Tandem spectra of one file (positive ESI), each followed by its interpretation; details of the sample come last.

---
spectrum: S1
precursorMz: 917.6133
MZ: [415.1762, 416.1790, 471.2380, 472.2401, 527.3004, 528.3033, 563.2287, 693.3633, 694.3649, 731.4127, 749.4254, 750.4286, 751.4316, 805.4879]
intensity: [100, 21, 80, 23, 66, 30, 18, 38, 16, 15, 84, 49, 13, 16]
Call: Tentatively CC(C)(C)c1cc(CCC(=O)OCC(CO)(COC(=O)CCc2cc(C(C)(C)C)c(O)c(C(C)(C)C)c2)COC(=O)CCc2cc(C(C)(C)C)c(O)c(C(C)(C)C)c2)cc(C(C)(C)C)c1O (C56H84O10, [M+H]+). Eluted at 647 s.
Candidates for C56H84O10 [M+H]+, with the chance of each: CC(C)(C)c1cc(CCC(=O)OCC(CO)(COC(=O)CCc2cc(C(C)(C)C)c(O)c(C(C)(C)C)c2)COC(=O)CCc2cc(C(C)(C)C)c(O)c(C(C)(C)C)c2)cc(C(C)(C)C)c1O (66%); other (34%)
Peak assignments: 415.1762: C23H27O7+; 471.2380: C27H35O7+; 527.3004: C31H43O7+; 563.2287: C32H35O9+; 693.3633: C40H53O10+; 731.4127: C44H59O9+; 749.4254: C44H61O10+; 805.4879: C48H69O10+

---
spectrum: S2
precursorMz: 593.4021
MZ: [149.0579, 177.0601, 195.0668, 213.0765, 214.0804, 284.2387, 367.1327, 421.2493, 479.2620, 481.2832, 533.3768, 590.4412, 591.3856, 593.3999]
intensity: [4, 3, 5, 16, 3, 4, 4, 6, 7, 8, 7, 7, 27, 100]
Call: Tentative composition C32H58NaO8+. A better scan would help confirm this. Eluted at 647 s.

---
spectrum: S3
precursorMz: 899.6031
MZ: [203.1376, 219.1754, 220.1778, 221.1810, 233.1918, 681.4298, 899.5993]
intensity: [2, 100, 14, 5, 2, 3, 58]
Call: Tentative composition C56H83O9+. Eluted at 647 s.
Candidates for C56H84O10 [M+H-H2O]+, with the chance of each: CC(C)(C)c1cc(CCC(=O)OCC(CO)(COC(=O)CCc2cc(C(C)(C)C)c(O)c(C(C)(C)C)c2)COC(=O)CCc2cc(C(C)(C)C)c(O)c(C(C)(C)C)c2)cc(C(C)(C)C)c1O (32%); other (68%)
Peak assignments: 219.1754: C15H23O+; 899.5993: precursor

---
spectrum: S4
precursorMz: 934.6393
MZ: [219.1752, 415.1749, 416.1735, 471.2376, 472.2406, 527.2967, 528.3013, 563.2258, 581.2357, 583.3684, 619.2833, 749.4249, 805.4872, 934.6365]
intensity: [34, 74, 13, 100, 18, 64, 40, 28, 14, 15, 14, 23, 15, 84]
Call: Tentatively CC(C)(C)c1cc(CCC(=O)OCC(CO)(COC(=O)CCc2cc(C(C)(C)C)c(O)c(C(C)(C)C)c2)COC(=O)CCc2cc(C(C)(C)C)c(O)c(C(C)(C)C)c2)cc(C(C)(C)C)c1O or a related isomer (C56H84O10, [M+NH4]+). This ion alone may not settle the call. Eluted at 647 s.
Peak assignments: 219.1752: C15H23O+; 415.1749: C23H27O7+; 416.1735: C22H26NO7+; 471.2376: C27H35O7+; 581.2357: C32H37O10+; 749.4249: C44H61O10+; 805.4872: C48H69O10+; 934.6365: precursor

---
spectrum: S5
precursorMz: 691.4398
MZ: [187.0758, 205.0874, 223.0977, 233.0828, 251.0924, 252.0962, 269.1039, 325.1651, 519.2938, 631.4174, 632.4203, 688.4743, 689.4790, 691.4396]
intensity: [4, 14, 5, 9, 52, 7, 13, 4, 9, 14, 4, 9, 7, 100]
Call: Tentative composition C37H64NaO10+. Eluted at 649 s.
Peak assignments: 187.0758: C12H11O2+; 205.0874: C12H13O3+; 223.0977: C12H15O4+; 233.0828: C13H13O4+; 251.0924: C13H15O5+; 269.1039: C13H17O6+; 519.2938: C27H44NaO8+; 631.4174: C35H60NaO8+ (C2H4O2 lost); 691.4396: precursor

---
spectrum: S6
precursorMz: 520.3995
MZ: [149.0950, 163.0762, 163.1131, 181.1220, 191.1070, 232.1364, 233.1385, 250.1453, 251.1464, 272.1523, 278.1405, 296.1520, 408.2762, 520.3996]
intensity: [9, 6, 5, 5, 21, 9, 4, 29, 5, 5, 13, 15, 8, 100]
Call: Low-mass fragments fit 163.1131 C11H15O+. Eluted at 651 s.

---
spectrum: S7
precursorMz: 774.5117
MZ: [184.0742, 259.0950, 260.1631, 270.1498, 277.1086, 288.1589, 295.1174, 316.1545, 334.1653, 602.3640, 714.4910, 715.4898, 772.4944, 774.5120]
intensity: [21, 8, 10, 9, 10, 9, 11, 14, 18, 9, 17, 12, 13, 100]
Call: Tentative composition C44H73NO8P+. A better scan would help confirm this. Eluted at 652 s.
Peak assignments: 184.0742: C5H15NO4P+; 270.1498: C17H20NO2+; 277.1086: C15H17O5+; 602.3640: C34H53NO6P+; 714.4910: C42H69NO6P+ (C2H4O2 lost); 774.5120: precursor

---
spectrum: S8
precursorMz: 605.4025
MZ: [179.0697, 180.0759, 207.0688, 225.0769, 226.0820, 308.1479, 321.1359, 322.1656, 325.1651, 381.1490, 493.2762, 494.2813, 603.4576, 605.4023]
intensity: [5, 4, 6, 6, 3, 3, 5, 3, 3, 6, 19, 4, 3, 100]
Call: Likely formula C33H58O8 ([M+Na]+, ion C33H58NaO8+). A better scan would help confirm this. Eluted at 652 s.
Peak assignments: 179.0697: C10H11O3+; 225.0769: C11H13O5+; 321.1359: C17H21O6+; 493.2762: C25H42NaO8+; 605.4023: precursor

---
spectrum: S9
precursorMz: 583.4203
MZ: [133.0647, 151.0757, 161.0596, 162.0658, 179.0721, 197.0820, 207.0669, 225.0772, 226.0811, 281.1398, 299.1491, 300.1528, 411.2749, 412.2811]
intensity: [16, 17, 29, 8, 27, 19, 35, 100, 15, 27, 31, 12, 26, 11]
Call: Likely formula C33H58O8 ([M+H]+, ion C33H59O8+). This ion alone may not settle the call. Eluted at 656 s.
Peak assignments: 133.0647: C9H9O+; 151.0757: C9H11O2+; 161.0596: C10H9O2+; 179.0721: C10H11O3+; 197.0820: C10H13O4+; 207.0669: C11H11O4+; 225.0772: C11H13O5+; 281.1398: C15H21O5+; 299.1491: C15H23O6+; 411.2749: C23H39O6+

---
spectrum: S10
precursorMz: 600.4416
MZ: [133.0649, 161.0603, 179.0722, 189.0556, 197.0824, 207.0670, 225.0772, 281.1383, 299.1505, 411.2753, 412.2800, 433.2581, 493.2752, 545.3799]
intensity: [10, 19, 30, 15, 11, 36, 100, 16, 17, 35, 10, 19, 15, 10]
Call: Tentative composition C33H62NO8+. Eluted at 656 s.
Peak assignments: 133.0649: C9H9O+; 161.0603: C10H9O2+; 189.0556: C11H9O3+; 197.0824: C10H13O4+; 207.0670: C11H11O4+; 225.0772: C11H13O5+; 281.1383: C15H21O5+; 299.1505: C15H23O6+; 411.2753: C23H39O6+

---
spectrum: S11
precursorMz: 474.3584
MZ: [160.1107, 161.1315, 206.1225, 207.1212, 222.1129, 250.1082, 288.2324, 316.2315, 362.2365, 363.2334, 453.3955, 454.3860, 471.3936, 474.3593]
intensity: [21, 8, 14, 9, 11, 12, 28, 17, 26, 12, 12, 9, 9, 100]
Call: Tentative formulas, best first: C26H52NO4S+ (69% of fragment height). Eluted at 658 s.

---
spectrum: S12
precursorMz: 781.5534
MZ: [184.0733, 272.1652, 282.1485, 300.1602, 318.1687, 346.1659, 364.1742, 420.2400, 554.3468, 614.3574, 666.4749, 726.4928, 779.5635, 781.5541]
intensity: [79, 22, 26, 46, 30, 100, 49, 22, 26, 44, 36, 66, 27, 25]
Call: Tentative composition C44H79NO8P+. The selected precursor is its M+1 isotope peak. Eluted at 661 s.

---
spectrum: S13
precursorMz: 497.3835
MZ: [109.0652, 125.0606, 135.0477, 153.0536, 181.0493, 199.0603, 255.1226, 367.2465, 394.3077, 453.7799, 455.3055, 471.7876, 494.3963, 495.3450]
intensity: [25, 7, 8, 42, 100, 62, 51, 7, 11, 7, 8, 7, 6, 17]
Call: Likely formula C29H52O6 ([M+H]+, ion C29H53O6+). Eluted at 667 s.
Peak assignments: 109.0652: C7H9O+; 125.0606: C7H9O2+; 153.0536: C8H9O3+; 181.0493: C9H9O4+; 199.0603: C9H11O5+; 255.1226: C13H19O5+; 367.2465: C21H35O5+

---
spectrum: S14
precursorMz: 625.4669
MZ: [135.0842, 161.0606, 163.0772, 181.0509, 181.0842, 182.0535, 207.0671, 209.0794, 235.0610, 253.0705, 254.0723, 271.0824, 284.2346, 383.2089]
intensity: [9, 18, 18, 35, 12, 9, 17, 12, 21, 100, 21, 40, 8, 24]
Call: Tentative composition C36H65O8+. Eluted at 667 s.
Peak assignments: 161.0606: C10H9O2+; 181.0509: C9H9O4+; 207.0671: C11H11O4+; 235.0610: C12H11O5+; 253.0705: C12H13O6+; 271.0824: C12H15O7+; 383.2089: C20H31O7+

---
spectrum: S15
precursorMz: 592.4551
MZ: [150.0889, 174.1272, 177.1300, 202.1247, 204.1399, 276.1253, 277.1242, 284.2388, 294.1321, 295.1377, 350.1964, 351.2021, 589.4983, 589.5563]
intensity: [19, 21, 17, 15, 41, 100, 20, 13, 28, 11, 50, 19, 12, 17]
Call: Tentative formulas, best first: C35H62NO6+ (76% of fragment height). Eluted at 667 s.

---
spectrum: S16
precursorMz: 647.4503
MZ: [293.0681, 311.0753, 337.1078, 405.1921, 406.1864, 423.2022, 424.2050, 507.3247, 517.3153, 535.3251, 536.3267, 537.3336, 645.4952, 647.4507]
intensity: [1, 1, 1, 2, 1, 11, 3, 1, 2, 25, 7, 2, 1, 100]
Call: Tentative composition C36H64NaO8+. Eluted at 668 s.
Peak assignments: 405.1921: C20H30NaO7+; 423.2022: C20H32NaO8+; 517.3153: C28H46NaO7+; 535.3251: C28H48NaO8+; 647.4507: precursor

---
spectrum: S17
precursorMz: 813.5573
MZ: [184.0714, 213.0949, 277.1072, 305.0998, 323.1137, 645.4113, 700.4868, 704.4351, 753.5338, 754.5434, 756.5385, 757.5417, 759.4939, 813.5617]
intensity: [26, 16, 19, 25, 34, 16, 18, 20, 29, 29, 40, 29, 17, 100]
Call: Mass differences fit C2H4O2 to 753.5338. Eluted at 679 s.

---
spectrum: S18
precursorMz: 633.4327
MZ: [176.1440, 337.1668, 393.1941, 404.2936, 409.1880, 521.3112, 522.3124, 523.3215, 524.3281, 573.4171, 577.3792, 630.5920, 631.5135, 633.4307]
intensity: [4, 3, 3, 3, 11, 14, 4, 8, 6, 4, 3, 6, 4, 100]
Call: Tentative composition C35H62NaO8+. Eluted at 682 s.

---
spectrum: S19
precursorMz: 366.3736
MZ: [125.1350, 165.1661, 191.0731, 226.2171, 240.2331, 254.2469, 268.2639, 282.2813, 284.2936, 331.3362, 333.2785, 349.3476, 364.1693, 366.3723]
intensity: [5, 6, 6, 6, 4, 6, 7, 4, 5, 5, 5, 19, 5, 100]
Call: Tentative composition C24H48NO+. Eluted at 682 s.
Peak assignments: 226.2171: C14H28NO+; 240.2331: C15H30NO+; 254.2469: C16H32NO+; 268.2639: C17H34NO+ (C7H14 lost); 282.2813: C18H36NO+ (C6H12 lost); 284.2936: C18H38NO+ (C6H10 lost); 331.3362: C24H43+ (H2O + NH3 lost); 349.3476: C24H45O+ (NH3 lost); 366.3723: precursor

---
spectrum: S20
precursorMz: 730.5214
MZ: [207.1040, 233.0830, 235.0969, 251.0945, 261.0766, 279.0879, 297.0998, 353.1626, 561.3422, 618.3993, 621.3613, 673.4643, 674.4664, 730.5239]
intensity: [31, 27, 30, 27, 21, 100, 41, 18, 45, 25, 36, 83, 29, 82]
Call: Tentative formulas, best first: C43H72NO8+ (87% of fragment height). Eluted at 685 s.

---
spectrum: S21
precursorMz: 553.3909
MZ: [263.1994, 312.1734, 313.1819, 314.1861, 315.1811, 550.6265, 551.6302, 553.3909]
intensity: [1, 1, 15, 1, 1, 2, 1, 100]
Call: Likely formula C30H58O5S ([M+Na]+, ion C30H58NaO5S+). Eluted at 689 s.
Candidates for C30H58O5S [M+Na]+, with the chance of each: Didodecyl 3,3'-sulphinylbispropionate, CCCCCCCCCCCCOC(=O)CC[S+]([O-])CCC(=O)OCCCCCCCCCCCC (37%); other (63%)

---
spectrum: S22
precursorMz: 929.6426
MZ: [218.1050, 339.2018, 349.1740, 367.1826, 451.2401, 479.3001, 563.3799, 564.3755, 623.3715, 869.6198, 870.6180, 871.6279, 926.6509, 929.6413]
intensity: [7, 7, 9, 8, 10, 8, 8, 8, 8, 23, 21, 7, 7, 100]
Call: Mass differences fit C2H4O2 to 869.6198. Eluted at 691 s.

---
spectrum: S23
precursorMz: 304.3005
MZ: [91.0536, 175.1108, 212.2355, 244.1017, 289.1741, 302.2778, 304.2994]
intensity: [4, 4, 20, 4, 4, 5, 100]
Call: The ion is C21H38N+. A better scan would help confirm this. Eluted at 696 s.

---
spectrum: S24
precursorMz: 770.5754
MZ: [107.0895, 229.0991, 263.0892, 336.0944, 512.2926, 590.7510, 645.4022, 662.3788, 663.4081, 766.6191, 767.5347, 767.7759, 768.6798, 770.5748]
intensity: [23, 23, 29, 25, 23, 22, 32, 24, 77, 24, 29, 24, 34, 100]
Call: Tentative composition C43H81NO8P+. A better scan would help confirm this. Eluted at 700 s.

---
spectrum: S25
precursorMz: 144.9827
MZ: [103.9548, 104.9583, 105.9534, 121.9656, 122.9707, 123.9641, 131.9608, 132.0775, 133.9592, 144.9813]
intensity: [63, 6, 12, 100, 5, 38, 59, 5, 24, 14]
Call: Likely inorganic or metal-containing ion. Eluted at 701 s.

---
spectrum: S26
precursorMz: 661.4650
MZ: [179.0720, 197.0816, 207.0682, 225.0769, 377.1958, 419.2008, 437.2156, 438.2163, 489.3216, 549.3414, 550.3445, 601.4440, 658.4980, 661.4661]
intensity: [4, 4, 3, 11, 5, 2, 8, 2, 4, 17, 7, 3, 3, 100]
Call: Tentative composition C37H66NaO8+. Eluted at 703 s.
Peak assignments: 179.0720: C10H11O3+; 197.0816: C10H13O4+; 225.0769: C11H13O5+; 377.1958: C19H30NaO6+; 437.2156: C21H34NaO8+; 489.3216: C27H46NaO6+; 549.3414: C29H50NaO8+; 601.4440: C35H62NaO6+ (C2H4O2 lost); 661.4661: precursor

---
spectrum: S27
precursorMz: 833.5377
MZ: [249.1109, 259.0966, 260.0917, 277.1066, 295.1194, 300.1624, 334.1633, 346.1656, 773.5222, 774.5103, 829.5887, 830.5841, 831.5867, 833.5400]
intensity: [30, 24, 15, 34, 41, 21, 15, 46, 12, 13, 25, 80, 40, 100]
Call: Mass differences fit C2H4O2 to 773.5222. Eluted at 703 s.

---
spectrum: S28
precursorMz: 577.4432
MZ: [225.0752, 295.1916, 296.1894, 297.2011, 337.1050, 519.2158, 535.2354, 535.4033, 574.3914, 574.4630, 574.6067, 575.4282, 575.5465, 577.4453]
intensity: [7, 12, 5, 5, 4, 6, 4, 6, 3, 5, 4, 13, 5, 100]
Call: Tentative composition C35H61O6+. A better scan would help confirm this. Eluted at 705 s.

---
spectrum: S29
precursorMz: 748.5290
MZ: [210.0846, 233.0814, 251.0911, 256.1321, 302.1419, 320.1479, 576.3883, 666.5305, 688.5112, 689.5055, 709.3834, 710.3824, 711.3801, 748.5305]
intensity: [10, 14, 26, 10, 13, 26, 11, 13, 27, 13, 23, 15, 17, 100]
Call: Mass differences fit C2H4O2 to 688.5112. Eluted at 709 s.

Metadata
Sample origin: Tunicata
Mass spectrometer: Bruker Maxis qTOF
Preparation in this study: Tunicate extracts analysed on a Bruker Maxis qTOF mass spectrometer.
Method: Bruker Maxis qTOF
Setting: South Africa marine collection
Material: tunicate extract
Title: South African Tunicate Collection
